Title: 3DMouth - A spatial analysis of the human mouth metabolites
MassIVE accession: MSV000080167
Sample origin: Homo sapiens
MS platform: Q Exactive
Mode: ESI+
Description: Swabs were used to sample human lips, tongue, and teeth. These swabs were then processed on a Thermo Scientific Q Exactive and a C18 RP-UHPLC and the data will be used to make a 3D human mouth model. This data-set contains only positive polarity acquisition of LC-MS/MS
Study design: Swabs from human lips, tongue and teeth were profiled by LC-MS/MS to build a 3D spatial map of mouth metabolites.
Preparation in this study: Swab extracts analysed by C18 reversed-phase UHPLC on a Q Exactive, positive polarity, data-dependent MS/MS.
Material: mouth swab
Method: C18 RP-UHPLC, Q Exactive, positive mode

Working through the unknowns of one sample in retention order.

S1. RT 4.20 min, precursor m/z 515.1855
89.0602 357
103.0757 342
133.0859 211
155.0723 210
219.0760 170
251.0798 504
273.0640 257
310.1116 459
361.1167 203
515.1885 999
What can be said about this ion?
Small ions: 103.0757 C5H11O2+, 89.0602 C4H9O2+. Often a marker: 89.0602 (polyethylene glycol unit); isomers are possible.

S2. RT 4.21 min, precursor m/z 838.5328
87.0446 165 C4H7O2+
89.0602 446 C4H9O2+
103.0757 999 C5H11O2+
133.0860 249
147.1015 253 C7H15O3+
193.0637 200
211.0713 216
251.0845 265
293.1491 160
361.1165 235 C18H19NO7+•
What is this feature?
Ion formula probably C38H80NO18+. A better scan would help confirm this. Confidence 0.69.

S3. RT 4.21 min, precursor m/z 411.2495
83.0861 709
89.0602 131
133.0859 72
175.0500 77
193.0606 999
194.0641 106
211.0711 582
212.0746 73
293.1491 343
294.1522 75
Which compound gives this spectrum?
Candidate ion formulas, none certain: C21H35N2O6+ (score 0.56, explains 82%). The first would be C21H34N2O6 as [M+H]+. Under C21H35N2O6+: fragment formulas: 293.1491 C15H21N2O4+, 211.0711 C9H11N2O4+, 193.0606 C9H9N2O3+, 175.0500 C9H7N2O2+, 83.0861 C6H11+.
